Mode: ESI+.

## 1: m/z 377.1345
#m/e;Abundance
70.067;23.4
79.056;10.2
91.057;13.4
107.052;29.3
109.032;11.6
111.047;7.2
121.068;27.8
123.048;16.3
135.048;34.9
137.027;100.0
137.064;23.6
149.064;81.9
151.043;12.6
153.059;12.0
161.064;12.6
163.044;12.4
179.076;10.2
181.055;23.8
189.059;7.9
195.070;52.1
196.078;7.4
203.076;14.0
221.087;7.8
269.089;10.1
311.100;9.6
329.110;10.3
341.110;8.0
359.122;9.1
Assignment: Tentative formulas, best first: C19H22FN2O3S+ 0.35. Eluted at 4.4 min.

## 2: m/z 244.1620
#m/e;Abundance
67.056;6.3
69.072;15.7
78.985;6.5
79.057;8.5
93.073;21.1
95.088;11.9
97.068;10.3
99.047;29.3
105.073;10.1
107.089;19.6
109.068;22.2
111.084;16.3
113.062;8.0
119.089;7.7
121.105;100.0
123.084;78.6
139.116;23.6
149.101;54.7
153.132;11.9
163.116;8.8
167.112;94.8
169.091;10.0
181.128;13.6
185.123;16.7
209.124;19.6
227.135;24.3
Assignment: Losses from the precursor: NH3 to 227.135, H2O + NH3 to 209.124. Eluted at 4.7 min.

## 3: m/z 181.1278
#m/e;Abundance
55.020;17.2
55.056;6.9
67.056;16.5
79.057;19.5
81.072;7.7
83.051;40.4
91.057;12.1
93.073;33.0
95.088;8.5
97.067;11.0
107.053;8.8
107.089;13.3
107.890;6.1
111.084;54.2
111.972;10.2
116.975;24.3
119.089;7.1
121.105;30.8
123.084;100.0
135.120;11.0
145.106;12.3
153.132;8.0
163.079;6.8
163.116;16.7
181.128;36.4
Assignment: Losses from the precursor: H2O to 163.116, 2 H2O to 145.106. Eluted at 4.9 min.

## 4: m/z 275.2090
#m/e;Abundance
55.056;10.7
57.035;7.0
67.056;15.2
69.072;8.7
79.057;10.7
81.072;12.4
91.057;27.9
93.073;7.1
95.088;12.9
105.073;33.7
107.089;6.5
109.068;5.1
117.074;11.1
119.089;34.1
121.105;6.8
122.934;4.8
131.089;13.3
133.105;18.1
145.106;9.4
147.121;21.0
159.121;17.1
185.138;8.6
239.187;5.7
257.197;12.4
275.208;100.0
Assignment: Losses from the precursor: H2O to 257.197, 2 H2O to 239.187. Eluted at 5.8 min.

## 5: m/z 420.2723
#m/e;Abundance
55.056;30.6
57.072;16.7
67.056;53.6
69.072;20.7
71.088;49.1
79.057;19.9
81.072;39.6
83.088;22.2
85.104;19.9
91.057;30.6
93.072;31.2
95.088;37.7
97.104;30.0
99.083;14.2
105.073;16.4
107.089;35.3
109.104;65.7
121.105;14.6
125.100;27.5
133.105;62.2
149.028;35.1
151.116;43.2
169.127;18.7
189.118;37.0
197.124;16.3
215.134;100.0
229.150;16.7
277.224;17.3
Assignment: Ion formula C22H39NNaO5+; adduct and structure open. This ion alone may not settle the call. Much of the strong signal is not assigned to this ion. Eluted at 5.8 min.

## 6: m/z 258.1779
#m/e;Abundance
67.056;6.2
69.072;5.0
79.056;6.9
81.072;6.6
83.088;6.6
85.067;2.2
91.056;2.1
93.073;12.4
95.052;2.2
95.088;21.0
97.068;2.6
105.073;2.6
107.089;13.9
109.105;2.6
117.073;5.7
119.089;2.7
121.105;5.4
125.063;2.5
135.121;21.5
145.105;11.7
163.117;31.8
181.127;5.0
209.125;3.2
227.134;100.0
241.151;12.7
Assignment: Losses from the precursor: NH3 to 241.151, CH5N to 227.134. Eluted at 6.1 min.

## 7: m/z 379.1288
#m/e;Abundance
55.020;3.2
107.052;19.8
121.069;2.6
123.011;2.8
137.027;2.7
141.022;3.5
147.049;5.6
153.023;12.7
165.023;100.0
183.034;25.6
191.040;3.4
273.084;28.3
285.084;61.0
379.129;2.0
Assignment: Tentative formulas, best first: C13H23N4O7S+ 0.10. Eluted at 6.2 min.

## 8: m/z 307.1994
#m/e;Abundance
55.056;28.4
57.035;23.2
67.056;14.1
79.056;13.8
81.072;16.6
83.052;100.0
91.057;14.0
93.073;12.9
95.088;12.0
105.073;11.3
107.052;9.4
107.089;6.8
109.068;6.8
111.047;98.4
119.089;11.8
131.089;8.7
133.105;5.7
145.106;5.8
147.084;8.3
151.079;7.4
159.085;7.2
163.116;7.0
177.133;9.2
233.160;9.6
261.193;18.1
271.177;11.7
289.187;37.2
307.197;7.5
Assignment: Losses from the precursor: H2O to 289.187, 2 H2O to 271.177, CH2O2 to 261.193. Eluted at 6.4 min.

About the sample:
Organism or sample type: Mus musculus
Instrument: Q Exactive
Project: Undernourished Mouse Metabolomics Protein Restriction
